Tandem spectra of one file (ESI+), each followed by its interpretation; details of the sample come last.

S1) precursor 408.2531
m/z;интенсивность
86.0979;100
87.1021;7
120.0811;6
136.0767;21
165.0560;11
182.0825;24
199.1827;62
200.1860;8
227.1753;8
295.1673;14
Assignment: Small ions: 136.0767 C8H10NO+, 120.0811 C8H10N+. Commonly read as 136.0767 (tyrosine immonium), though other structures fit. Retention 3.6 min.

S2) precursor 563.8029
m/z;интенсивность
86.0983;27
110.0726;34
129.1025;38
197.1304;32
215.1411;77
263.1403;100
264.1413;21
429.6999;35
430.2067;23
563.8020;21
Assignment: Small ions: 129.1025 C6H13N2O+. Retention 3.7 min.

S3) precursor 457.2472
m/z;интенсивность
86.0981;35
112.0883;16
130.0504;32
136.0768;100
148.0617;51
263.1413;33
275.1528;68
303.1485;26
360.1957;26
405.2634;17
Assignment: Small ions: 130.0504 C5H8NO3+. Retention 3.7 min.

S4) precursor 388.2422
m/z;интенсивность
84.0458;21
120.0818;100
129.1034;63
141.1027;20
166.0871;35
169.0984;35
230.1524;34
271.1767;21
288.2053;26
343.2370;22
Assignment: Small ions: 166.0871 C9H12NO2+, 141.1027 C7H13N2O+. Retention 4.0 min.

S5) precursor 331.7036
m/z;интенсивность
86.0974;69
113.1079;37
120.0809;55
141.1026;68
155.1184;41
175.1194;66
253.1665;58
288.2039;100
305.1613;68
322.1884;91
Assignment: Small ions: 120.0809 C8H10N+, 113.1079 C6H13N2+. Commonly read as 120.0809 (phenylalanine immonium), though other structures fit. Retention 4.0 min.

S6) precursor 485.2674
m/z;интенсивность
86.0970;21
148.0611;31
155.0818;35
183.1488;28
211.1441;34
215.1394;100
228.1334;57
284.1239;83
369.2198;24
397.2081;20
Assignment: Small ions: 155.0818 C7H11N2O2+, 86.0970 C5H12N+. Commonly read as 86.0970 (leucine or isoleucine immonium), though other structures fit. Retention 4.0 min.

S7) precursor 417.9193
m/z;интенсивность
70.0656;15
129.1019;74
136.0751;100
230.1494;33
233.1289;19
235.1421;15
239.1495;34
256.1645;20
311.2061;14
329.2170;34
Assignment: Small ions: 70.0656 C4H8N+. Commonly read as 70.0656 (proline immonium), though other structures fit. Retention 4.0 min.

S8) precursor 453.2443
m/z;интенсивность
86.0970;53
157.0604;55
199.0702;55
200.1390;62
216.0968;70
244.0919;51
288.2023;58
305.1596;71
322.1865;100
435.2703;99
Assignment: Small ions: 157.0604 C6H9N2O3+, 86.0970 C5H12N+. Commonly read as 86.0970 (leucine or isoleucine immonium), though other structures fit. Retention 4.0 min.

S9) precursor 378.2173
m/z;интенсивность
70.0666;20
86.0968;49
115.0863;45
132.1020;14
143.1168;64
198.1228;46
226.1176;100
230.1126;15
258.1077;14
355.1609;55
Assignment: Small ions: 132.1020 C6H14NO2+, 115.0863 C5H11N2O+, 86.0968 C5H12N+. Commonly read as 86.0968 (leucine or isoleucine immonium), though other structures fit. Retention 4.0 min.

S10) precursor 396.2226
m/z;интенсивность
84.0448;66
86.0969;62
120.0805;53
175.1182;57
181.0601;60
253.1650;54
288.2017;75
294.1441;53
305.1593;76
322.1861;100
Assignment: Precursor loses C3H9NO2 to 305.1593. Small ions: 120.0805 C8H10N+, 86.0969 C5H12N+, 84.0448 C4H6NO+. Commonly read as 120.0805 (phenylalanine immonium), 86.0969 (leucine or isoleucine immonium), 84.0448 (glutamate or glutamine fragment), though other structures fit. Retention 4.0 min.

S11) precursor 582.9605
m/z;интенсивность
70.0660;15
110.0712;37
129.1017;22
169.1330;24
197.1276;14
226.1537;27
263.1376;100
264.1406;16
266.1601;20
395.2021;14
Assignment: Small ions: 110.0712 C5H8N3+. Commonly read as 110.0712 (histidine immonium), though other structures fit. Retention 4.1 min.

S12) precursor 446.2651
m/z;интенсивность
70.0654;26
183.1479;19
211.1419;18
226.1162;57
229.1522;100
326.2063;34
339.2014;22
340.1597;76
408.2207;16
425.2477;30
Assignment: Small ions: 70.0654 C4H8N+. Commonly read as 70.0654 (proline immonium), though other structures fit. Retention 4.2 min.

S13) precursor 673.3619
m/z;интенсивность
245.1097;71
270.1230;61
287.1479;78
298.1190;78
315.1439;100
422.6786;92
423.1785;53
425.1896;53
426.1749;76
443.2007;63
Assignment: No annotation. Retention 4.2 min.

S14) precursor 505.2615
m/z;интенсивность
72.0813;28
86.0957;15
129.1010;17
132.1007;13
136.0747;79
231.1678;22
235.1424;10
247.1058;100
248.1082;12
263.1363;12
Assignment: Small ions: 72.0813 C4H10N+. Retention 4.2 min.

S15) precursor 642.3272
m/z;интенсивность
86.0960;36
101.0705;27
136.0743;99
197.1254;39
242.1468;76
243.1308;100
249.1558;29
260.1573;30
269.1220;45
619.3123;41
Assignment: Small ions: 101.0705 C4H9N2O+, 86.0960 C5H12N+. Commonly read as 86.0960 (leucine or isoleucine immonium), though other structures fit. Retention 4.2 min.

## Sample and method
Source given for the study: food metagenome
Mass spectrometer: maXis
This injection: setting: solid material, frozen; material: Sour_cream; method: C18 reverse phase UHPLC, ESI positive, Bruker maXis impact HD; extract: ethanol-water (19:1)
Title: GFOP - Food - Beverage - Data set 1
